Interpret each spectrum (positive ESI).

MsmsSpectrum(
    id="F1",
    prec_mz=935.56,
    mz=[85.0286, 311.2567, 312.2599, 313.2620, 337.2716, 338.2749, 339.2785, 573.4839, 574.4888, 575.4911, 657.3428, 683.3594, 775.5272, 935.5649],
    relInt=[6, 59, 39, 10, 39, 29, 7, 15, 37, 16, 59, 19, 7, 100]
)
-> Fragments with one fitting formula: 85.0286 C4H5O2+. RT = 1030 s

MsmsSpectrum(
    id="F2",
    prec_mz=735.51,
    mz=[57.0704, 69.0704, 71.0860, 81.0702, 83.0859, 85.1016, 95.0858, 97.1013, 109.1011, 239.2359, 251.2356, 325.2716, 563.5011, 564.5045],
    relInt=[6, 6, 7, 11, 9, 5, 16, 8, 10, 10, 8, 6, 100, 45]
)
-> Fragments with one fitting formula: 109.1011 C8H13+, 97.1013 C7H13+, 95.0858 C7H11+, 85.1016 C6H13+, 83.0859 C6H11+, 81.0702 C6H9+, 71.0860 C5H11+, 69.0704 C5H9+, 57.0704 C4H9+. RT = 1037 s

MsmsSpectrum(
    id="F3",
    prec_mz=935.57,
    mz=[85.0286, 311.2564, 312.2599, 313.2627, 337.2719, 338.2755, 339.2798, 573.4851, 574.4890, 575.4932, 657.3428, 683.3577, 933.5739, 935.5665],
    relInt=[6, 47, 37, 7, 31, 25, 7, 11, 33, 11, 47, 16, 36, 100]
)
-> Fragments with one fitting formula: 85.0286 C4H5O2+. RT = 1039 s

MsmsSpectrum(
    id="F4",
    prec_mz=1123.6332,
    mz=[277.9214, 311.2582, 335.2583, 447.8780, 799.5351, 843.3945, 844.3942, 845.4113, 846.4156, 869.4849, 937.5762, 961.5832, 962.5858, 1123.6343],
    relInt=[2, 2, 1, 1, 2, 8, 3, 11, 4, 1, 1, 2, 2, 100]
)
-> No annotation. RT = 1044 s

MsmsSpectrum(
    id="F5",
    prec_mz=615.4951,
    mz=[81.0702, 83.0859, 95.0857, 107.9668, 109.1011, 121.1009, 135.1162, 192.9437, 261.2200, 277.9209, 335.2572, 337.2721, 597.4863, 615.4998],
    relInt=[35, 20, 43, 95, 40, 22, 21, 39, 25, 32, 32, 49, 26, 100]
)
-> Fragments with one fitting formula: 121.1009 C9H13+, 109.1011 C8H13+, 95.0857 C7H11+, 83.0859 C6H11+, 81.0702 C6H9+. RT = 1047 s

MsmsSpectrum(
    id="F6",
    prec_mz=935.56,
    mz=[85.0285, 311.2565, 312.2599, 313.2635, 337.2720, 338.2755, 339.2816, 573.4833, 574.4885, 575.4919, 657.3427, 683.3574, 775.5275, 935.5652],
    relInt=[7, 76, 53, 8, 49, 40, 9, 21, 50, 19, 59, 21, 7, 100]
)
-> Fragments with one fitting formula: 85.0285 C4H5O2+. RT = 1067 s

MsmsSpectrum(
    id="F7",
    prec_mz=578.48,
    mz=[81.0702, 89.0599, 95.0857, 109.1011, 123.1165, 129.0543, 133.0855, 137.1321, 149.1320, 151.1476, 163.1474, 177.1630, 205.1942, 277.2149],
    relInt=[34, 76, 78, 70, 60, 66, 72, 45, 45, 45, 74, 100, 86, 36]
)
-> Fragments with one fitting formula: 123.1165 C9H15+, 109.1011 C8H13+, 95.0857 C7H11+, 89.0599 C4H9O2+, 81.0702 C6H9+. Often a marker: 89.0599 (polyethylene glycol unit); isomers are possible. RT = 1078 s

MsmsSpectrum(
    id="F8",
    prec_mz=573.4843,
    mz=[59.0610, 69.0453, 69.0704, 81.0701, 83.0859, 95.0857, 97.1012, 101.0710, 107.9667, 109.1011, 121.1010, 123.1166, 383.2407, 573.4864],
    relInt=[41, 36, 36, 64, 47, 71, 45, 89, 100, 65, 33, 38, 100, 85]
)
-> Fragments with one fitting formula: 123.1166 C9H15+, 121.1010 C9H13+, 109.1011 C8H13+, 101.0710 C4H9N2O+, 97.1012 C7H13+, 95.0857 C7H11+, 83.0859 C6H11+, 81.0701 C6H9+, 69.0704 C5H9+, 69.0453 C3H5N2+, 59.0610 C2H7N2+. RT = 1080 s

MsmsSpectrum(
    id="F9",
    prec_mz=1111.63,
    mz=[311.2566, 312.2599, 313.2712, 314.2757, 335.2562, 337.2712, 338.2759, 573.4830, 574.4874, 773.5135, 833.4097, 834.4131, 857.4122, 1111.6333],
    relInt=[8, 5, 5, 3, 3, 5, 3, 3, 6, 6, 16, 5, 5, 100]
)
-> No annotation. RT = 1090 s

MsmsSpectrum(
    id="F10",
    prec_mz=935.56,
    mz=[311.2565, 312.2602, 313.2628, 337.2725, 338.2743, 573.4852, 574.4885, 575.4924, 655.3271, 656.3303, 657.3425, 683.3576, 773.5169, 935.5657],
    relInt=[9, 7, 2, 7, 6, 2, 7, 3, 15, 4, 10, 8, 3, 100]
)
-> No confident match or formula. RT = 1099 s

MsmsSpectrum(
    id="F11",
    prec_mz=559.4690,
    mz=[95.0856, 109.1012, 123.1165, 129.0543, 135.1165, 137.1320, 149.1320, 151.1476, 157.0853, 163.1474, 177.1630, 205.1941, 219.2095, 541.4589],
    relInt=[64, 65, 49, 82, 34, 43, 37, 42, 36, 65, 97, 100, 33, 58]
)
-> Fragments with one fitting formula: 135.1165 C10H15+, 123.1165 C9H15+, 109.1012 C8H13+, 95.0856 C7H11+. RT = 1102 s

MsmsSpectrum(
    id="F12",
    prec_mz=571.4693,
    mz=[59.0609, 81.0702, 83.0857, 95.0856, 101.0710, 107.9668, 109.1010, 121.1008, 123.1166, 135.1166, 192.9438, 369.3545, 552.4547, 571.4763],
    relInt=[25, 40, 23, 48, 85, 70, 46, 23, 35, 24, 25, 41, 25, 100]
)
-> Fragments with one fitting formula: 135.1166 C10H15+, 123.1166 C9H15+, 121.1008 C9H13+, 109.1010 C8H13+, 101.0710 C4H9N2O+, 95.0856 C7H11+, 83.0857 C6H11+, 81.0702 C6H9+, 59.0609 C2H7N2+. RT = 1103 s

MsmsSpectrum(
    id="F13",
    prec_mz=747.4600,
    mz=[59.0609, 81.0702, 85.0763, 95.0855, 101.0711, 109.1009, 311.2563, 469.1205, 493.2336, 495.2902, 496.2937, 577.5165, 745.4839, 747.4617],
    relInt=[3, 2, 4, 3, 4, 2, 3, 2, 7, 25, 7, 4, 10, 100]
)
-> Fragments with one fitting formula: 109.1009 C8H13+, 101.0711 C4H9N2O+, 95.0855 C7H11+, 85.0763 C4H9N2+, 81.0702 C6H9+, 59.0609 C2H7N2+. RT = 1115 s

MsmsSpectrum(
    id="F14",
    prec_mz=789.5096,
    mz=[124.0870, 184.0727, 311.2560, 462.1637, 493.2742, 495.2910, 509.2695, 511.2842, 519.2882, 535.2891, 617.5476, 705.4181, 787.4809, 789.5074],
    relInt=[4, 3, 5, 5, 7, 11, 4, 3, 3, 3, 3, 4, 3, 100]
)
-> Fragments with one fitting formula: 124.0870 C6H10N3+. RT = 1121 s

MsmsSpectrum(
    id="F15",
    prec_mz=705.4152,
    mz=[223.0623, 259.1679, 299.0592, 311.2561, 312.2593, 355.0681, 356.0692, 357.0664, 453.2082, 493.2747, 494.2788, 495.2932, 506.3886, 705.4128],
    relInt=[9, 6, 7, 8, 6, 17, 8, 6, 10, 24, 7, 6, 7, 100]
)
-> Not annotated. RT = 1122 s

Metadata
Source: Nostoc punctiforme
Instrument: Q Exactive
Preparation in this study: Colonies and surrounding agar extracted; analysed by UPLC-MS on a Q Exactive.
Run details: strain: ATCC 29133 (PCC 73102); extract: agar surrounding colonies; genotype: wild type
Project: Nostoc punctiforme ATCC 29133
Accession: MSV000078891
